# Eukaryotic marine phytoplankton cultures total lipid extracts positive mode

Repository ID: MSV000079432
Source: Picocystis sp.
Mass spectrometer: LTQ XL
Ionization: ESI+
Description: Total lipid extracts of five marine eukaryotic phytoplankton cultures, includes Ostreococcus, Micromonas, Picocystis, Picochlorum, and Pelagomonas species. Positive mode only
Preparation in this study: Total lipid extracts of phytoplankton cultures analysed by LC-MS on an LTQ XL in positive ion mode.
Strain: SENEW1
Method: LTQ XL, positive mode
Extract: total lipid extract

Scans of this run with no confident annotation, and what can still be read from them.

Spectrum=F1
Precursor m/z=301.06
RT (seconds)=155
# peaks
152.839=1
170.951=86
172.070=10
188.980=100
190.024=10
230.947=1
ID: Likely inorganic or metal-containing ion.

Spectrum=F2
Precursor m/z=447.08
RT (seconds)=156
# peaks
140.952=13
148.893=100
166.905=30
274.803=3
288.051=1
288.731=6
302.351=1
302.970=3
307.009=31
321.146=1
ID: Likely inorganic or metal-containing ion.

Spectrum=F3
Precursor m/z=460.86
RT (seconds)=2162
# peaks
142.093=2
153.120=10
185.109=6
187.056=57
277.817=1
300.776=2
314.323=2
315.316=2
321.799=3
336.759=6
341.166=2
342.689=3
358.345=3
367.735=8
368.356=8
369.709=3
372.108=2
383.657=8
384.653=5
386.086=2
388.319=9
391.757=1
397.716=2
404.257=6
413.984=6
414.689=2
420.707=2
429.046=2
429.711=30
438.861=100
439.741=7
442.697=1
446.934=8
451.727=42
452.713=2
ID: Likely inorganic or metal-containing ion.

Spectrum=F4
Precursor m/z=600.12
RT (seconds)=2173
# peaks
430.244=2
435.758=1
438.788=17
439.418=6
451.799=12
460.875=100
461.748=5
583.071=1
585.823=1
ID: Likely inorganic or metal-containing ion.

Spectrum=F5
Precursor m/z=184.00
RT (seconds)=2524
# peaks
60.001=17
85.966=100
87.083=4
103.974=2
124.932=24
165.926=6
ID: Likely inorganic or metal-containing ion.

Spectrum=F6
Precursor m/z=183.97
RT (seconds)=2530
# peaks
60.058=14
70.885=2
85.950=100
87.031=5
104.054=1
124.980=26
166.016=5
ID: Likely inorganic or metal-containing ion.

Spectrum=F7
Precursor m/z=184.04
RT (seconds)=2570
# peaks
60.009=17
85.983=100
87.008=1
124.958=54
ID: Likely inorganic or metal-containing ion.

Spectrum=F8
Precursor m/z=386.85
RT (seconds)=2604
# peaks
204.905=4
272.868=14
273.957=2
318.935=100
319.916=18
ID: Likely inorganic or metal-containing ion.

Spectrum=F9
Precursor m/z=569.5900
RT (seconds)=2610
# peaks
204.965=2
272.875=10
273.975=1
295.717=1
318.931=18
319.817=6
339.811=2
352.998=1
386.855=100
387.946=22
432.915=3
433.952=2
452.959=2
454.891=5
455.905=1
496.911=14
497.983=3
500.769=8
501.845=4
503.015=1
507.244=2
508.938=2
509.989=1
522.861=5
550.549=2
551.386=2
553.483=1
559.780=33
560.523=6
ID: Likely inorganic or metal-containing ion.

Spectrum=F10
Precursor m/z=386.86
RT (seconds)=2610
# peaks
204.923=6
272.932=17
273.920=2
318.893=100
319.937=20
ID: Likely inorganic or metal-containing ion.

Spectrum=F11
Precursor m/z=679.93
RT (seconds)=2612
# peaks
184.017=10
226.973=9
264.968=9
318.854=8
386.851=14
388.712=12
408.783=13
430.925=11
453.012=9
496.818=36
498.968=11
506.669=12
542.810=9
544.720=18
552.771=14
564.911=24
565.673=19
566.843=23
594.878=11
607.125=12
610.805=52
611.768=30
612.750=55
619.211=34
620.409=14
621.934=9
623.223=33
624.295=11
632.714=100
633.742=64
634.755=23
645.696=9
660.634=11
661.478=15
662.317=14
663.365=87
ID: Likely inorganic or metal-containing ion.

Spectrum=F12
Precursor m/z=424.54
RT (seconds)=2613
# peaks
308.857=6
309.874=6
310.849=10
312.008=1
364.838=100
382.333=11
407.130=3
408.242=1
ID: Likely inorganic or metal-containing ion.

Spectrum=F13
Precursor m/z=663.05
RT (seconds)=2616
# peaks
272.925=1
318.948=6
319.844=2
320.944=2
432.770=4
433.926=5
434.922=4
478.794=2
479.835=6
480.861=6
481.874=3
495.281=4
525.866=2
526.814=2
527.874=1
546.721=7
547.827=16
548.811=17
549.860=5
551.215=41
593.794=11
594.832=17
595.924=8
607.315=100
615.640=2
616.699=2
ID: Likely inorganic or metal-containing ion.

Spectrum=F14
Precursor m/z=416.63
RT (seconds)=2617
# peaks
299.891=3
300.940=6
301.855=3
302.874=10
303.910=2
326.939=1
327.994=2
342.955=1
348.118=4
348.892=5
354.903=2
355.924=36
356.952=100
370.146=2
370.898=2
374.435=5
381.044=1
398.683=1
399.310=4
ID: Likely inorganic or metal-containing ion.

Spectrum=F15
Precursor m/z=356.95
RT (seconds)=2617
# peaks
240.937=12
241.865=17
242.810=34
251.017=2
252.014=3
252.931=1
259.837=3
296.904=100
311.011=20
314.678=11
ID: Likely inorganic or metal-containing ion.

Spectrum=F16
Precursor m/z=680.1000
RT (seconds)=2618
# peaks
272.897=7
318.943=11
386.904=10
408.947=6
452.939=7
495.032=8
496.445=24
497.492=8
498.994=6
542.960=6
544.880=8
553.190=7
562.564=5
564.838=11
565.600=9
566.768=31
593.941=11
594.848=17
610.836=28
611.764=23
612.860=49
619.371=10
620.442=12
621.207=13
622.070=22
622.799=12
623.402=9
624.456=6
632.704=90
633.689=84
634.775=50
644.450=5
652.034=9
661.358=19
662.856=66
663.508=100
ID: Likely inorganic or metal-containing ion.
